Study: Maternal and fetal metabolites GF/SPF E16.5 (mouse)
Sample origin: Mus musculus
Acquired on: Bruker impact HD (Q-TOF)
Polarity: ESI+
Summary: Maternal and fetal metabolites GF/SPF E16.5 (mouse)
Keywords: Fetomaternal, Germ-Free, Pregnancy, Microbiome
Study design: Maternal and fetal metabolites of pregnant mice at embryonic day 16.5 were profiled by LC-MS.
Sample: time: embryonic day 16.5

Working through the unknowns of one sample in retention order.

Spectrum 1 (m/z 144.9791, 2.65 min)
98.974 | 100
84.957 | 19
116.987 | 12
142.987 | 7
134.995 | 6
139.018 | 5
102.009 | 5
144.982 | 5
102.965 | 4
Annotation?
Likely calcium adduct ion: CaC3H5O4+. (p = 0.70)

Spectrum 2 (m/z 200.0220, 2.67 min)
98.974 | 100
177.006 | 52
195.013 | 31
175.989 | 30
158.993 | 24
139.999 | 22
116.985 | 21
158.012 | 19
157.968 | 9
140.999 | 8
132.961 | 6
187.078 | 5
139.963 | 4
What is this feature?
Likely calcium adduct ion: CaC6H10NO4+. (p = 0.97)

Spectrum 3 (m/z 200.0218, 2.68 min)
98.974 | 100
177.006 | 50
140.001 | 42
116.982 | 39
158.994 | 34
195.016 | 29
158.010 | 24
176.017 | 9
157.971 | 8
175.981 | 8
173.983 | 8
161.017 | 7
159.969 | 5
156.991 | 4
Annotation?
Likely calcium adduct ion: CaC6H10NO4+. (p = 0.97)

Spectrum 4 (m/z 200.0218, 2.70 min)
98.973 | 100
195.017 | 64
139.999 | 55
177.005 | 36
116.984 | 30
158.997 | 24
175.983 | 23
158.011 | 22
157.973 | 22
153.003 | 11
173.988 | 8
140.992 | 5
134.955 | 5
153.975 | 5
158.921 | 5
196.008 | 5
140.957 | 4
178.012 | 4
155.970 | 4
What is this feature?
Likely calcium adduct ion: CaC6H10NO4+. (p = 0.97)

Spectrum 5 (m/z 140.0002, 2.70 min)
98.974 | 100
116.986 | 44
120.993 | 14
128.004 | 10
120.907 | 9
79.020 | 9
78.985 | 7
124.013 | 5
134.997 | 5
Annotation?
Reads as inorganic or metal-containing ion. (p = 0.80)

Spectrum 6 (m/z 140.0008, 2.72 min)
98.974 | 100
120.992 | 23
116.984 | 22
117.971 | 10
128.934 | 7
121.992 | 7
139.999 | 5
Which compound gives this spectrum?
Best ion formula, uncertain: C2H6NO4S+. (p = 0.52).
Peak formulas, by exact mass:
- m/z 139.999 precursor
- m/z 98.974 H3O4S+ loss of C2H3N

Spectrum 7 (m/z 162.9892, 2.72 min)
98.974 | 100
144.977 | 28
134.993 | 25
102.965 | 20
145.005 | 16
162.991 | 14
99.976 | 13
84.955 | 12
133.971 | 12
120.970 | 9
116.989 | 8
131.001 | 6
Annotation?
Reads as inorganic or metal-containing ion. (p = 0.80)

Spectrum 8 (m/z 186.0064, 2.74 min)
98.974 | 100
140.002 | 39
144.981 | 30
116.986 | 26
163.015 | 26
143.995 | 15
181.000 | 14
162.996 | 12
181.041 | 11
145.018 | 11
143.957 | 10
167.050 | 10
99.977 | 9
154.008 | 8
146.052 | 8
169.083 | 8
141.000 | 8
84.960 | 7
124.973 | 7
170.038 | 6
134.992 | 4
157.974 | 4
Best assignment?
Likely calcium adduct ion: CaC6H7N2ONa+. (p = 0.91)

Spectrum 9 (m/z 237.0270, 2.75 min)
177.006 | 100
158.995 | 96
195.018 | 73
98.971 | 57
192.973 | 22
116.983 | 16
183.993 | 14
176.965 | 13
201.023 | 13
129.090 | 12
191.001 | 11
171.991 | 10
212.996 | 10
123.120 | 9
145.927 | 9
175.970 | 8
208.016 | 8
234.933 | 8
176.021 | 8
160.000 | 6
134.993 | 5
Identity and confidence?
Reads as metal adduct ion. (p = 0.61)

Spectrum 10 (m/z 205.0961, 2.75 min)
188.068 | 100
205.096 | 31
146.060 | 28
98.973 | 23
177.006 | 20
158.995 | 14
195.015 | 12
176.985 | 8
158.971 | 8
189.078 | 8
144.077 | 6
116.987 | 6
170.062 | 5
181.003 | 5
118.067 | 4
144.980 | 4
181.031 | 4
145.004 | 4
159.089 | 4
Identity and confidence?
Composition C11H13N2O2+; not identified further. A better scan would help confirm this.

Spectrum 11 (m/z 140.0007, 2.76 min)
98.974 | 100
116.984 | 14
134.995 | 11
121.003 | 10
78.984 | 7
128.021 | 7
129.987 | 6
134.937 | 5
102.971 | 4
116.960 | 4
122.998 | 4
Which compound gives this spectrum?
Reads as inorganic or metal-containing ion. (p = 0.80)

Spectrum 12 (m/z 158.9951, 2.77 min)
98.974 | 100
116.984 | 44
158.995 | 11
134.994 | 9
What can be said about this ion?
Reads as inorganic or metal-containing ion. (p = 0.80)

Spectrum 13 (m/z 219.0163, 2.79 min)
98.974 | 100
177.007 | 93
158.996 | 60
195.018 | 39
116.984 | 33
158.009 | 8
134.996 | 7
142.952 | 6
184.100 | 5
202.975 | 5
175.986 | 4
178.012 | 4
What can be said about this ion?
Reads as metal adduct ion. (p = 0.79)

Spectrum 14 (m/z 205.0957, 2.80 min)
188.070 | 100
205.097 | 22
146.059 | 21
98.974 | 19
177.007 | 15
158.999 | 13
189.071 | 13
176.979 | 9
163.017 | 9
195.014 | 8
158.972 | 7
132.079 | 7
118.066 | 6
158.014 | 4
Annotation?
Likely Tryptophan, NC(Cc1c[nH]c2ccccc12)C(=O)O or a close isomer (C11H12N2O2, [M+H]+). (p = 0.82).
Chance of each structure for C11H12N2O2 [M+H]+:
- Tryptophan, NC(Cc1c[nH]c2ccccc12)C(=O)O: 0.41
- none of these: 0.59
Peak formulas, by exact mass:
- m/z 205.097 precursor
- m/z 188.070 C11H10NO2+ loss of NH3
- m/z 146.059 C9H8NO+ loss of C2H5NO
- m/z 118.066 C8H8N+ loss of C3H5NO2

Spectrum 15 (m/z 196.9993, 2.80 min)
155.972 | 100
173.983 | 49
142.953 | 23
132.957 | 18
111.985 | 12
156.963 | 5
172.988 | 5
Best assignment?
Reads as inorganic or metal-containing ion. (p = 0.80)

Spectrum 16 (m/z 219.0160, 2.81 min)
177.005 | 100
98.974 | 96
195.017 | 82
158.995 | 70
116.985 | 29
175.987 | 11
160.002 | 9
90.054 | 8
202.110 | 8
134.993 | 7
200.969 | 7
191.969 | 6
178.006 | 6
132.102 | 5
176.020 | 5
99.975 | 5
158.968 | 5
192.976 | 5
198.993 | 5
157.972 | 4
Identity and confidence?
Reads as metal adduct ion. (p = 0.79)

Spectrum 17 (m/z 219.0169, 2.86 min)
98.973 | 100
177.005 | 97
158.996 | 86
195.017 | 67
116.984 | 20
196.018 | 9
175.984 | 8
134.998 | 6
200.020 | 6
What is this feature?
Reads as metal adduct ion. (p = 0.79)

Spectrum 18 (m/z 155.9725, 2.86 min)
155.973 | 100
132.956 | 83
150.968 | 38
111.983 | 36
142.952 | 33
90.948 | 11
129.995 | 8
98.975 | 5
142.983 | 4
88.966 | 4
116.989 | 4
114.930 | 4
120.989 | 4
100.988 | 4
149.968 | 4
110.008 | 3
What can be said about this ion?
Reads as inorganic or metal-containing ion. (p = 0.80)

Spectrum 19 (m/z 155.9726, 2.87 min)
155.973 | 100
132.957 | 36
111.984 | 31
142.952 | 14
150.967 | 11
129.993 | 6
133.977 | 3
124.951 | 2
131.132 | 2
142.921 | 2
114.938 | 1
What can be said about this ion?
Reads as inorganic or metal-containing ion. (p = 0.80)
